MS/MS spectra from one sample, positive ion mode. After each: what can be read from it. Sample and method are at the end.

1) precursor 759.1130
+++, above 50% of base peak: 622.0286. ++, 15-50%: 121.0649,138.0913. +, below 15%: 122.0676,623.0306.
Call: By mass alone: 138.0913 C8H12NO+, 121.0649 C8H9O+. RT 0.4 min.

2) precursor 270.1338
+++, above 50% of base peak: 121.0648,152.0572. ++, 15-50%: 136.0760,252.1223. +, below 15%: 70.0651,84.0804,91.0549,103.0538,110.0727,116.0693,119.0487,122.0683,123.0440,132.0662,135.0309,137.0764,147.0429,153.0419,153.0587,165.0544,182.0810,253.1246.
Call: Likely formula C13H19NO5 ([M+H]+, ion C13H20NO5+). Likely class: Phenols. This scan alone may not settle the call. RT 0.5 min.
Peak assignments: 70.0651 C4H8N+; 84.0804 C5H10N+; 91.0549 C7H7+; 103.0538 C8H7+; 119.0487 C8H7O+; 121.0648 C8H9O+; 123.0440 C7H7O2+; 132.0662 C5H10NO3+; 135.0309 C7H5NO2+•; 136.0760 C8H10NO+; 165.0544 C9H9O3+; 182.0810 C9H12NO3+ (loss of C4H8O2); 252.1223 C13H18NO4+ (loss of H2O)

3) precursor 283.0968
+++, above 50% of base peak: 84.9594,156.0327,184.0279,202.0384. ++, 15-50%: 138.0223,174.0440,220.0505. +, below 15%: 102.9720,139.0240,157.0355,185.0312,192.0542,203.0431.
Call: Reads as calcium adduct ion (CaC11H19N2O4+). RT 0.6 min.

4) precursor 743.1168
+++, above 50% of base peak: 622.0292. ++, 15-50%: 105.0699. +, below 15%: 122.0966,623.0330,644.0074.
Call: By mass alone: 122.0966 C8H12N+, 105.0699 C8H9+. RT 0.8 min.

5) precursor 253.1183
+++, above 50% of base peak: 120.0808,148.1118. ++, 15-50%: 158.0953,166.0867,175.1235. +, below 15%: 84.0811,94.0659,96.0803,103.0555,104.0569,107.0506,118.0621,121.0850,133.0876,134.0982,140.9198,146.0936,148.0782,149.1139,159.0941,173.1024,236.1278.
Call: Ion formula probably C12H17N2O4+. RT 1.0 min.
Peak assignments: 84.0811 C5H10N+; 94.0659 C6H8N+; 96.0803 C6H10N+; 120.0808 C8H10N+; 148.1118 C10H14N+; 166.0867 C9H12NO2+ (loss of C3H5NO2); 175.1235 C11H15N2+ (loss of CH2O4)

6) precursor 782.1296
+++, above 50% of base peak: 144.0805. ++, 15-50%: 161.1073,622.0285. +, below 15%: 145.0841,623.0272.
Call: By mass alone: 161.1073 C10H13N2+, 144.0805 C10H10N+. RT 1.5 min.

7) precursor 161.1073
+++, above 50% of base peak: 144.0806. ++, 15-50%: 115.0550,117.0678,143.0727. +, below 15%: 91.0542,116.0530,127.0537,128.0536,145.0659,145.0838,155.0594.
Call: Likely Tryptamine, NCCc1c[nH]c2ccccc12 (C10H12N2, [M+H]+). Likely class: Indoles and derivatives. RT 1.5 min.
Peak assignments: 91.0542 C7H7+ (loss of C3H6N2); 115.0550 C9H7+ (loss of CH6N2); 143.0727 C10H9N+•; 144.0806 C10H10N+ (loss of NH3)
Possible structures for C10H12N2 [M+H]+ (probability): Tryptamine, NCCc1c[nH]c2ccccc12 (83%); not listed (17%)

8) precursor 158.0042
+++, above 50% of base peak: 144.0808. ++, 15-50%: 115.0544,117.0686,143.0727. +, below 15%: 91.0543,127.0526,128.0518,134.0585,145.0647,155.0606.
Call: No annotation. RT 1.6 min.

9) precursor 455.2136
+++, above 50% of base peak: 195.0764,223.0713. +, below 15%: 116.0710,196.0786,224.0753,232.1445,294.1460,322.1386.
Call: Ion formula probably C20H31N4O8+. This spectrum alone may not be enough to confirm it. RT 2.5 min.
Peak assignments: 116.0710 C5H10NO2+; 195.0764 C9H11N2O3+; 223.0713 C10H11N2O4+

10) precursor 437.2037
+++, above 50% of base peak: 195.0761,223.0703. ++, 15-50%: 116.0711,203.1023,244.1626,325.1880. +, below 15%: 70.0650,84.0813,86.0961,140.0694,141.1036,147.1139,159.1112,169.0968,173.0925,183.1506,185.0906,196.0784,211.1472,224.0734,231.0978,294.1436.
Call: Ion formula probably C20H29N4O7+. This spectrum alone may not be enough to confirm it. RT 2.6 min.
Peak assignments: 70.0650 C4H8N+; 84.0813 C5H10N+; 86.0961 C5H12N+; 116.0711 C5H10NO2+; 140.0694 C5H8N4O+•; 169.0968 C8H13N2O2+; 173.0925 C7H13N2O3+; 195.0761 C9H11N2O3+; 203.1023 C8H15N2O4+; 231.0978 C9H15N2O5+; 325.1880 C15H25N4O4+

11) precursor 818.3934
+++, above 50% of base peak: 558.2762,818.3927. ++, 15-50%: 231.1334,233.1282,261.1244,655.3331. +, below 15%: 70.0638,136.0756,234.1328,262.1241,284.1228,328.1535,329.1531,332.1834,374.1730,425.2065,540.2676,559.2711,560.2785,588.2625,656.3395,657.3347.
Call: Ion formula probably C38H56N7O13+. RT 2.6 min.
Peak assignments: 136.0756 C8H10NO+; 231.1334 C10H19N2O4+; 233.1282 C13H17N2O2+; 261.1244 C14H17N2O3+; 328.1535 C19H22NO4+; 329.1531 C23H21O2+; 332.1834 C15H22N7O2+; 374.1730 C20H20N7O+; 425.2065 C24H29N2O5+; 540.2676 C24H38N5O9+; 558.2762 C24H40N5O10+; 588.2625 C23H38N7O11+; 818.3927 C38H56N7O13+ precursor

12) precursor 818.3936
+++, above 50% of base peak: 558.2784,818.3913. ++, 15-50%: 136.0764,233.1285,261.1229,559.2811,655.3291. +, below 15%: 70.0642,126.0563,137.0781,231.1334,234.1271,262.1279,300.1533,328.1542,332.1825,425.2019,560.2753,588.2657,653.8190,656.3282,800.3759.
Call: Ion formula probably C38H56N7O13+. RT 2.6 min.
Peak assignments: 70.0642 C4H8N+; 136.0764 C8H10NO+; 231.1334 C10H19N2O4+; 233.1285 C13H17N2O2+; 234.1271 C17H16N+; 261.1229 C14H17N2O3+; 328.1542 C19H22NO4+; 560.2753 C32H38N3O6+; 655.3291 C29H47N6O11+; 818.3913 C38H56N7O13+ precursor

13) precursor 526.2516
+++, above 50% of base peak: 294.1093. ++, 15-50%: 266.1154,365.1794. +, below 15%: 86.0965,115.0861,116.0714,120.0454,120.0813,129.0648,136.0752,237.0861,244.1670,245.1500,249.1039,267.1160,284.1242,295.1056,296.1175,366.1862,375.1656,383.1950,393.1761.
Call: By mass alone: 120.0813 C8H10N+, 86.0965 C5H12N+. RT 2.7 min.

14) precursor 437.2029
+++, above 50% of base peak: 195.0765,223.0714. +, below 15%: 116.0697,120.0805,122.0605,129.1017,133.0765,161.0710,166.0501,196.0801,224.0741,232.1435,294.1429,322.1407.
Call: Ion formula probably C20H29N4O7+. RT 2.8 min.
Peak assignments: 161.0710 C9H9N2O+; 166.0501 C8H8NO3+; 195.0765 C9H11N2O3+; 223.0714 C10H11N2O4+; 322.1407 C15H20N3O5+

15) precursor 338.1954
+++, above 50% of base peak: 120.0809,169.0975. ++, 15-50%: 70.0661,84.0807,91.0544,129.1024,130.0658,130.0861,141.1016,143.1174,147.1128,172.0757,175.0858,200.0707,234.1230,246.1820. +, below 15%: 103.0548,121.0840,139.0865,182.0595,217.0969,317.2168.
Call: By mass alone: 147.1128 C6H15N2O2+, 139.0865 C7H11N2O+, 130.0861 C6H12NO2+, 129.1024 C6H13N2O+, 120.0809 C8H10N+, 103.0548 C8H7+, 91.0544 C7H7+, 84.0807 C5H10N+. Often a marker: 120.0809 (phenylalanine immonium), 91.0544 (benzyl or tropylium), 84.0807 (lysine or pipecolate immonium); isomers are possible. RT 2.8 min.

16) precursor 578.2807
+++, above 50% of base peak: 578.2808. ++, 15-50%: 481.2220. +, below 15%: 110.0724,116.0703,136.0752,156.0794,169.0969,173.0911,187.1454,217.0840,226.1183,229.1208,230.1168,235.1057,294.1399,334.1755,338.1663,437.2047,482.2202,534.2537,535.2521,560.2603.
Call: Likely formula C25H41N5O9 ([M+Na]+, ion C25H41N5NaO9+). This ion alone may not settle the call. RT 2.9 min.
Peak assignments: 116.0703 C5H10NO2+; 136.0752 C8H10NO+; 156.0794 C9H11NNa+; 169.0969 C8H13N2O2+; 217.0840 C11H14NaO3+; 226.1183 C10H16N3O3+; 230.1168 C14H16NO2+; 235.1057 C10H16N2NaO3+; 294.1399 C9H20N5O6+; 334.1755 C17H24N3O4+; 338.1663 C11H24N5O7+; 534.2537 C23H37N5NaO8+ (loss of C2H4O); 535.2521 C24H38N3NaO9+•; 578.2808 C25H41N5NaO9+ precursor

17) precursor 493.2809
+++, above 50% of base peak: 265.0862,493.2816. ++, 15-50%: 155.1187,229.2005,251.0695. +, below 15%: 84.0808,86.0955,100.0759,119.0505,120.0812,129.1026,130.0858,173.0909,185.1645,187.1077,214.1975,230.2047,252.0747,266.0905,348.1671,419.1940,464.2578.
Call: Likely formula C28H36N4O4 ([M+H]+, ion C28H37N4O4+). RT 3.1 min.
Peak assignments: 84.0808 C5H10N+; 86.0955 C5H12N+; 100.0759 C5H10NO+; 120.0812 C8H10N+; 129.1026 C6H13N2O+; 130.0858 C6H12NO2+; 155.1187 C8H15N2O+; 185.1645 C10H21N2O+; 187.1077 C8H15N2O3+; 251.0695 C16H11O3+; 265.0862 C17H13O3+; 493.2816 C28H37N4O4+ precursor
Possible structures for C28H36N4O4 [M+H]+ (probability): O=C1C2c3cc(ccc3OC2c2ccc(O)cc2)C2CC(O)=NCCCN1CCCCNCCCN2 (27%); O=C1CC2NCCCNCCCCN(CCCN1)C(=O)C=Cc1ccc(O)c(c1)Oc1ccc2cc1 (15%); O=C1CC2NCCCNCCCCN(CCCN1)C(=O)C1c3c(cccc32)OC1c1ccc(O)cc1 (14%); not listed (44%)

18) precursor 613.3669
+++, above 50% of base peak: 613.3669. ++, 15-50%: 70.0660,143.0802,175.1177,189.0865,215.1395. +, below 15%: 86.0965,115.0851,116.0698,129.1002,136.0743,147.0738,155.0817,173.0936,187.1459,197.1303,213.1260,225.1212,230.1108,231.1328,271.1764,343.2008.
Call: Likely formula C27H48N8O8 ([M+H]+, ion C27H49N8O8+). Likely class: Polypeptides. This scan alone may not settle the call. RT 3.3 min.
Peak assignments: 70.0660 C4H8N+; 86.0965 C5H12N+; 116.0698 C5H10NO2+; 136.0743 C6H8N4+•; 155.0817 C7H11N2O2+; 189.0865 C7H13N2O4+; 213.1260 C13H15N3+•; 215.1395 C10H19N2O3+; 271.1764 C12H23N4O3+; 343.2008 C20H27N2O3+; 613.3669 C27H49N8O8+ precursor

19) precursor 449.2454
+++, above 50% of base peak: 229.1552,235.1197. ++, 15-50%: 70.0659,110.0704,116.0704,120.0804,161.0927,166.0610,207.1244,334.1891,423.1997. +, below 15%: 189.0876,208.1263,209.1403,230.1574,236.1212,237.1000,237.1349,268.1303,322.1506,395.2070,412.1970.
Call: Reads as magnesium adduct ion (MgC17H37N4O8+). RT 3.6 min.

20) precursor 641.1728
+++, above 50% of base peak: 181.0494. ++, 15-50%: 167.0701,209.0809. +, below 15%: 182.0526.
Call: Ion formula probably C28H33O17+. RT 3.7 min.
Peak assignments: 167.0701 C9H11O3+; 181.0494 C9H9O4+; 209.0809 C11H13O4+

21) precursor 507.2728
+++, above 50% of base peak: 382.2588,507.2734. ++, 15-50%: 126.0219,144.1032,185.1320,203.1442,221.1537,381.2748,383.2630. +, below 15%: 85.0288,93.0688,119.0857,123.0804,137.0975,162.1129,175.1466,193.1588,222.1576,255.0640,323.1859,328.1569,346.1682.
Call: Ion formula probably C23H43N2O8S+. RT 4.0 min.
Peak assignments: 85.0288 C4H5O2+; 119.0857 C9H11+; 123.0804 C8H11O+; 126.0219 C2H8NO3S+; 162.1129 C7H16NO3+; 185.1320 C14H17+; 193.1588 C13H21O+; 221.1537 C14H21O2+; 255.0640 C7H15N2O6S+; 323.1859 C18H27O5+; 328.1569 C16H26NO4S+; 346.1682 C16H28NO5S+; 381.2748 C21H37N2O4+; 382.2588 C21H36NO5+; 507.2734 C23H43N2O8S+ precursor

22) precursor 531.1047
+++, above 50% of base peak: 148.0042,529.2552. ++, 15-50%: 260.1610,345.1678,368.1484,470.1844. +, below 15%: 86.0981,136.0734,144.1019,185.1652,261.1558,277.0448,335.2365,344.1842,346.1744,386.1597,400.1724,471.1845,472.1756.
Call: The ion is C30H20NaO8+. This scan alone may not settle the call. Much of the strong signal is not assigned to this ion. RT 4.0 min.

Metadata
Source: Acinonyx jubatus
MS platform: maXis
Sample metadata: health: healthy; material: feces
Study: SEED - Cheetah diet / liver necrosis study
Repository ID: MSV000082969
